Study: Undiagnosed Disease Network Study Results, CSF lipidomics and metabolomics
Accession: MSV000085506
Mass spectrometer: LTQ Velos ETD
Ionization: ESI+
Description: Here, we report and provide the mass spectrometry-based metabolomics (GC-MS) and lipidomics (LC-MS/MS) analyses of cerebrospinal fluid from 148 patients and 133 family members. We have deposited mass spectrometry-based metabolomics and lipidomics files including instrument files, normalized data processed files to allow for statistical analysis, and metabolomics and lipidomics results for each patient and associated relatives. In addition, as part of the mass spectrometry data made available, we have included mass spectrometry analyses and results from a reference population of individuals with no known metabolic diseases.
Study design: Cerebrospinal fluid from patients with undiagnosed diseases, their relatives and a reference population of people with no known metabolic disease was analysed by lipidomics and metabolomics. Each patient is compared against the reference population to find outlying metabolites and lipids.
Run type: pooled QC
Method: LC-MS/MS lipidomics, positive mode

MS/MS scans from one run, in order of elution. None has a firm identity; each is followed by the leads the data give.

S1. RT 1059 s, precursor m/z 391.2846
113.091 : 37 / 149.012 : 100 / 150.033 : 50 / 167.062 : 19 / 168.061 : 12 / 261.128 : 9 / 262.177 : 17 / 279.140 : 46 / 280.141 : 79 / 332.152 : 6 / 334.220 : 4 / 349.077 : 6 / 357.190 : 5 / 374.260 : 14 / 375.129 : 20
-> Ion formula probably C24H39O4+. A better scan would help confirm this. Some main peaks are unassigned, so the spectrum may be mixed.

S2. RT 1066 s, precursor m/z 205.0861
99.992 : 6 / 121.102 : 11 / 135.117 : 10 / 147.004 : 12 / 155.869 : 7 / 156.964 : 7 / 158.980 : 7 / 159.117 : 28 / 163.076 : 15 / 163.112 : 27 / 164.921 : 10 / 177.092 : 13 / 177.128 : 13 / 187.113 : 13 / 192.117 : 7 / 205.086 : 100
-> Losses from the precursor: CO to 177.092, C2H2O to 163.076. Ion formula probably C12H13O3+. A better scan would help confirm this.

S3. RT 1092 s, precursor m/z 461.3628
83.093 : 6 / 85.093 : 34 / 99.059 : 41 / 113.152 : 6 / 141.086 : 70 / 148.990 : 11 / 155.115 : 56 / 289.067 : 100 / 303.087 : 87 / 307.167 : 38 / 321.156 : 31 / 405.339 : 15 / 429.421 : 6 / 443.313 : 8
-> Ion formula C29H49O4+; adduct and structure open. A better scan would help confirm this. Some main peaks are unassigned, so the spectrum may be mixed.

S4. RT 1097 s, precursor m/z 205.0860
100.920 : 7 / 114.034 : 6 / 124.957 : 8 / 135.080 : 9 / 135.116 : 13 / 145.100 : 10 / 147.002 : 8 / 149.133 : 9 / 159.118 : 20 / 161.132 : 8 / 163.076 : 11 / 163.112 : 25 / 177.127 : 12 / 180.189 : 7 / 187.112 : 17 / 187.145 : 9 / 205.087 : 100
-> Losses from the precursor: C2H2O to 163.076. Ion formula probably C12H13O3+. A better scan would help confirm this.

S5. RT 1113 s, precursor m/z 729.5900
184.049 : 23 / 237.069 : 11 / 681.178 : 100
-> Ion formula probably C41H82N2O6P+. A better scan would help confirm this. Some main peaks are unassigned, so the spectrum may be mixed.

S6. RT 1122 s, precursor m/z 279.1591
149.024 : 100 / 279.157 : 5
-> [M+H]+ of C16H22O4; a weak lead is Dibutyl phthalate, CCCCOC(=O)c1ccccc1C(=O)OCCCC or something close to it. Likely class: Benzene and substituted derivatives. Estimated probability 0.52.
Chance of each structure for C16H22O4 [M+H]+: Dibutyl phthalate, CCCCOC(=O)c1ccccc1C(=O)OCCCC, p=0.52 | Diisobutyl phthalate, CC(C)COC(=O)c1ccccc1C(=O)OCC(C)C, p=0.05 | Octyl hydrogen phthalate, CCCCCCCCOC(=O)c1ccccc1C(=O)O, p=0.05 | not listed, p=0.38

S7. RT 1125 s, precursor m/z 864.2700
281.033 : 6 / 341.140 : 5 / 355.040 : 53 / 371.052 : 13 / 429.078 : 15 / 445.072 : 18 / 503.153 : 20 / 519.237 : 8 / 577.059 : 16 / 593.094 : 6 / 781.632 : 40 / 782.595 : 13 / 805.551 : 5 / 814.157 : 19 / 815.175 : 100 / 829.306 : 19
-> Likely siloxane background ion. A better scan would help confirm this. Estimated probability 0.93.

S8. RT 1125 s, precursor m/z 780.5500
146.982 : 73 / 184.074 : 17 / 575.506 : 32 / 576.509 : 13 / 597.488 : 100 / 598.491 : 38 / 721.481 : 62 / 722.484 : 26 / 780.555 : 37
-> A weak lead: PC 34:2, C42H80NO8P, [M+Na]+. Estimated probability 0.61.
